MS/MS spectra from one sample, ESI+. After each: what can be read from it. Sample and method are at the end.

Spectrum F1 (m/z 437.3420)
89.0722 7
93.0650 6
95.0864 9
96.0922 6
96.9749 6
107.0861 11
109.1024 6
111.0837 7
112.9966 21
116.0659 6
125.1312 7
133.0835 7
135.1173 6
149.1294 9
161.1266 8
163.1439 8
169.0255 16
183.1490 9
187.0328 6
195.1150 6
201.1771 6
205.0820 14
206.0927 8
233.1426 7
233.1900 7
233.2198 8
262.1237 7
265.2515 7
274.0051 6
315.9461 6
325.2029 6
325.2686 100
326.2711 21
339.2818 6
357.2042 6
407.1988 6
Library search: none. Formula: undetermined. Fragments with one fitting formula: 125.1312 C9H17+, 109.1024 C8H13+, 107.0861 C8H11+, 95.0864 C7H11+, 89.0722 C3H9N2O+. It comes off at 7.0 min.

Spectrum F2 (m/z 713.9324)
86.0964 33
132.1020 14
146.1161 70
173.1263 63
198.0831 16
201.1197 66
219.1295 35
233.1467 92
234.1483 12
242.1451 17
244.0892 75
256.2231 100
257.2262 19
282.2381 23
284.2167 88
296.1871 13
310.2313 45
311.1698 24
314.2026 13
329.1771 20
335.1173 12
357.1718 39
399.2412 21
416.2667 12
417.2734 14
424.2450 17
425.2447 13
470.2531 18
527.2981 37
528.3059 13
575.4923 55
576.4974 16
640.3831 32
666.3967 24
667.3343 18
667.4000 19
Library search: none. Formula: undetermined. Fragments with one fitting formula: 86.0964 C5H12N+. Commonly read as 86.0964 (leucine or isoleucine immonium), though other structures fit. It comes off at 7.0 min.

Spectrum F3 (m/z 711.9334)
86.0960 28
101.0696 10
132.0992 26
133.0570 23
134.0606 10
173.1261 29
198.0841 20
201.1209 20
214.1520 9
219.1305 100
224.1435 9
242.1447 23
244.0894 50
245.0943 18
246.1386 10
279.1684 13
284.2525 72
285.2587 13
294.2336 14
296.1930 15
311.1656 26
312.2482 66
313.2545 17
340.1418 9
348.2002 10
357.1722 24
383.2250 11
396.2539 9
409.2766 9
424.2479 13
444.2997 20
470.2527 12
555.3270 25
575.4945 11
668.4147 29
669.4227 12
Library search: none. Formula: undetermined. Fragments with one fitting formula: 101.0696 C4H9N2O+, 86.0960 C5H12N+. Commonly read as 86.0960 (leucine or isoleucine immonium), though other structures fit. It comes off at 7.2 min.

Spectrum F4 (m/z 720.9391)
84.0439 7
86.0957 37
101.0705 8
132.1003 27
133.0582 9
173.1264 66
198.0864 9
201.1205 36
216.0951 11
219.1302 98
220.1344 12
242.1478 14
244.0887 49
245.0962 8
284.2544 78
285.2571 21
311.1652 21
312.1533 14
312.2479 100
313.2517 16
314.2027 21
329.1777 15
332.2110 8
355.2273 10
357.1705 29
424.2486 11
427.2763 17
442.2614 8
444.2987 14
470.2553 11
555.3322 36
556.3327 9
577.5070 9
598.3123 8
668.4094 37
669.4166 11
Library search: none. Formula: undetermined. Fragments with one fitting formula: 101.0705 C4H9N2O+, 86.0957 C5H12N+. Commonly read as 86.0957 (leucine or isoleucine immonium), though other structures fit. It comes off at 7.2 min.

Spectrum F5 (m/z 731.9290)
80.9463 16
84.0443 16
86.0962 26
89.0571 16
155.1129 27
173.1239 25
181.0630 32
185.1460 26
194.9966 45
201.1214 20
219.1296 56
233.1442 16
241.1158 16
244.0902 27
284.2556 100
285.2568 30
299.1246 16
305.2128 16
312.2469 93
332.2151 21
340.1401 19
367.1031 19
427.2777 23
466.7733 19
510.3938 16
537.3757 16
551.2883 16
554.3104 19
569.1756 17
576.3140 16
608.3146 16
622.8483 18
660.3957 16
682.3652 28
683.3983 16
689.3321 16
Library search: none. Formula: undetermined. Fragments with one fitting formula: 86.0962 C5H12N+. Commonly read as 86.0962 (leucine or isoleucine immonium), though other structures fit. It comes off at 7.3 min.

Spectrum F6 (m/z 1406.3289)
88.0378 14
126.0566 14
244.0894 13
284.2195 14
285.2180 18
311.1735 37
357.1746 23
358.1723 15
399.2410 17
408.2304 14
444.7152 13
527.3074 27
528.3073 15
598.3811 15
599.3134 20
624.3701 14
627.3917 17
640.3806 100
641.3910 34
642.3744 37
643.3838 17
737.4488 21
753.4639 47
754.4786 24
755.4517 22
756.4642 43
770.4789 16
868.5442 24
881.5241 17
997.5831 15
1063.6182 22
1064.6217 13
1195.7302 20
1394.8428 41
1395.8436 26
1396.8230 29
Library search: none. Formula: undetermined. Fragments with one fitting formula: 126.0566 C6H8NO2+, 88.0378 C3H6NO2+. It comes off at 7.4 min.

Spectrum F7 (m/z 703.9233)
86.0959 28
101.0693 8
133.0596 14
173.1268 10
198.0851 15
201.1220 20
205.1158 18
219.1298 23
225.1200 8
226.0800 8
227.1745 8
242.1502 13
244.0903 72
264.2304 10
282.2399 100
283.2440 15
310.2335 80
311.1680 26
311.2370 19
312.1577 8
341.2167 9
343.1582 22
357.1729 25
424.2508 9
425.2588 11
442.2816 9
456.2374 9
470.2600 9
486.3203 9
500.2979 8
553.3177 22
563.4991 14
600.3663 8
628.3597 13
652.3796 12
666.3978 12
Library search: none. Formula: undetermined. Fragments with one fitting formula: 101.0693 C4H9N2O+, 86.0959 C5H12N+. Commonly read as 86.0959 (leucine or isoleucine immonium), though other structures fit. It comes off at 7.5 min.

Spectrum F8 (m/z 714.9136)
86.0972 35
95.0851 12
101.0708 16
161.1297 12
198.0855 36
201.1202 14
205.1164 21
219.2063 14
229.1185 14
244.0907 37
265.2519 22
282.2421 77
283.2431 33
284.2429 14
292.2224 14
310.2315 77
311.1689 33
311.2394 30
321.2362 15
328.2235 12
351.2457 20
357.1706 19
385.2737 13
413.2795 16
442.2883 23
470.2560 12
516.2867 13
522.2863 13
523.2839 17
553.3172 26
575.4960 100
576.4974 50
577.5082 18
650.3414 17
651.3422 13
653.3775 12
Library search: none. Formula: undetermined. Fragments with one fitting formula: 101.0708 C4H9N2O+, 86.0972 C5H12N+. Commonly read as 86.0972 (leucine or isoleucine immonium), though other structures fit. It comes off at 7.5 min.

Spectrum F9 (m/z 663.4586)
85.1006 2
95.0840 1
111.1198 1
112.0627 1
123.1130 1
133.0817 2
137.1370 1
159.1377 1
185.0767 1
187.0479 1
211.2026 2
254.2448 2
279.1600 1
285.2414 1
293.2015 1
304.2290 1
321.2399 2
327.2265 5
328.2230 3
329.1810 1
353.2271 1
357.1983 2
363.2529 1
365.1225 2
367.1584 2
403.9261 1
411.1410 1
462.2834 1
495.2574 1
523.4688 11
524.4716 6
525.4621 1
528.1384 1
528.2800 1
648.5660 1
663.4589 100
Tentative composition C33H68NaO11+. This ion alone may not settle the call. It comes off at 7.6 min.
Fragment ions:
663.4589 = precursor
523.4688 = C31H64NaO4+
367.1584 = C13H28NaO10+
329.1810 = C13H29O9+
285.2414 = C17H33O3+
185.0767 = C7H14NaO4+
159.1377 = C9H19O2+
85.1006 = C6H13+

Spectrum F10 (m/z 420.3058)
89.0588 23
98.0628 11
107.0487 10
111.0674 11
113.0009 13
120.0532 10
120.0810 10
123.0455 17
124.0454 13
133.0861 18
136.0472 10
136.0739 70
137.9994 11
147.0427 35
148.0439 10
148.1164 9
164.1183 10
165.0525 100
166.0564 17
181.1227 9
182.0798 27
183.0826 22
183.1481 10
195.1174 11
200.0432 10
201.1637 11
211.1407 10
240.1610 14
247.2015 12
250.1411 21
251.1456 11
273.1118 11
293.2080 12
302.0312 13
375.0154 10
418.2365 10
Tentative composition C25H42NO4+. This scan alone may not settle the call. It comes off at 7.7 min.
Fragment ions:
293.2080 = C18H29O3+
250.1411 = C14H20NO3+
240.1610 = C13H22NO3+
201.1637 = C15H21+
195.1174 = C15H15+
183.0826 = C13H11O+
182.0798 = C9H12NO3+
181.1227 = C11H17O2+
147.0427 = C9H7O2+
123.0455 = C7H7O2+
120.0810 = C8H10N+
107.0487 = C7H7O+

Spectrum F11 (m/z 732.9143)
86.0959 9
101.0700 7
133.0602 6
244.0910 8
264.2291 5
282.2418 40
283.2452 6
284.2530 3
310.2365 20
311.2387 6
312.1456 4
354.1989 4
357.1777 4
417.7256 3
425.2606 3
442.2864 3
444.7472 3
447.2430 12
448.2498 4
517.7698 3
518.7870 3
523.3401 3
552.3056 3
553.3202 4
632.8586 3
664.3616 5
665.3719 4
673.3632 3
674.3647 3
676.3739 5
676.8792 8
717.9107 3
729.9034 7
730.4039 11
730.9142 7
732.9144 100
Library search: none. Formula: undetermined. Fragments with one fitting formula: 101.0700 C4H9N2O+, 86.0959 C5H12N+. Commonly read as 86.0959 (leucine or isoleucine immonium), though other structures fit. It comes off at 7.8 min.

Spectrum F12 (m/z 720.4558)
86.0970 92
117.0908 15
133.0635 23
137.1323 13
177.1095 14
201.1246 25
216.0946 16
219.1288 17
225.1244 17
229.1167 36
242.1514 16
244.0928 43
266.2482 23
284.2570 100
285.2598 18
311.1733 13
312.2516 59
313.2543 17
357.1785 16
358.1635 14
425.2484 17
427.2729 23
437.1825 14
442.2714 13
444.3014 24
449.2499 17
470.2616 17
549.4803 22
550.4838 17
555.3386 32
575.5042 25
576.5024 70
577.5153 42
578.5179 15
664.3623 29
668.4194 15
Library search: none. Ranked ion formulas (unconfirmed): C38H68NNaO8P+ (90% of fragment height). Fragments with one fitting formula: 86.0970 C5H12N+. Commonly read as 86.0970 (leucine or isoleucine immonium), though other structures fit. It comes off at 7.9 min.

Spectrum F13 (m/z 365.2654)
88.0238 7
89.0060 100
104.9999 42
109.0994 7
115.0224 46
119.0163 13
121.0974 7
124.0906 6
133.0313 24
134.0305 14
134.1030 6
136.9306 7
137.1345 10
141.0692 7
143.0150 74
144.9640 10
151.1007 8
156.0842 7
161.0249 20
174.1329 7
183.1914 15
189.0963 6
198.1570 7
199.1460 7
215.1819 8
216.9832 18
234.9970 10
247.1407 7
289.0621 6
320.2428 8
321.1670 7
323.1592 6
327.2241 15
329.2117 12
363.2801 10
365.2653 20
Ion formula C20H38NaO4+; adduct and structure open. This ion alone may not settle the call. Much of the strong signal is not assigned to this ion. It comes off at 8.0 min.

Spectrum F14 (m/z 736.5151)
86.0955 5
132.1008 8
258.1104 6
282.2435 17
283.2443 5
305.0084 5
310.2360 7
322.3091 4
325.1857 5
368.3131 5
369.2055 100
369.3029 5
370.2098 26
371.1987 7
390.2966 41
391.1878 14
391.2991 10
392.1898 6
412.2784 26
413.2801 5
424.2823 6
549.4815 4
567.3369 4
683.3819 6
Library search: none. Ranked ion formulas (unconfirmed): C38H75NO10P+ (96% of fragment height). Fragments with one fitting formula: 86.0955 C5H12N+. It comes off at 8.0 min.

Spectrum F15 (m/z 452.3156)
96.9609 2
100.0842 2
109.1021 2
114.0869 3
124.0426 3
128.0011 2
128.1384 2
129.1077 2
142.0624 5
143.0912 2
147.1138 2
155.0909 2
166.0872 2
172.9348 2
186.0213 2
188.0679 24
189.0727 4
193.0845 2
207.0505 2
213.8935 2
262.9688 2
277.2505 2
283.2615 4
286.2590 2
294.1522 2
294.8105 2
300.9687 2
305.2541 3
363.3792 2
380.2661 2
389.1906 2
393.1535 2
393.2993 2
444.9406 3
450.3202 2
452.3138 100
Tentative composition C27H43NNaO3+. This ion alone may not settle the call. It comes off at 8.6 min.
Fragment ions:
452.3138 = precursor
283.2615 = C18H35O2+
188.0679 = C9H11NNaO2+
166.0872 = C9H12NO2+
142.0624 = C8H9NNa+
109.1021 = C8H13+

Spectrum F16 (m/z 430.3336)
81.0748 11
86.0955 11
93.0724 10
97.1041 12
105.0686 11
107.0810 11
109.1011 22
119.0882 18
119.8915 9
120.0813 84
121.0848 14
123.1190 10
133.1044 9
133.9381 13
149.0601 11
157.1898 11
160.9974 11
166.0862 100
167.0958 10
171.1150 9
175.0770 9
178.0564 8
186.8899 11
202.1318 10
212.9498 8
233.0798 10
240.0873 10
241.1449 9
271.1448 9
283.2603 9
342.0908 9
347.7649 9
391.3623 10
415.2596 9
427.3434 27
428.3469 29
Tentative composition C27H44NO3+. It comes off at 8.6 min.
Fragment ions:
283.2603 = C18H35O2+
175.0770 = C11H11O2+
171.1150 = C13H15+
166.0862 = C9H12NO2+
149.0601 = C9H9O2+
120.0813 = C8H10N+
109.1011 = C8H13+
105.0686 = C8H9+
86.0955 = C5H12N+

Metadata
Source given for the study: environmental samples
MS platform: maXis
Study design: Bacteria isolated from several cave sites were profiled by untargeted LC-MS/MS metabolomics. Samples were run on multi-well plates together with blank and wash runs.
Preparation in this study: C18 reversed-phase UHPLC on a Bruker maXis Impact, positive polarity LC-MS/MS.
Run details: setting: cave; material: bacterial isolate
Data set: Cave Bacteria Metabolic Profiling
Tags: Cave Bacteria
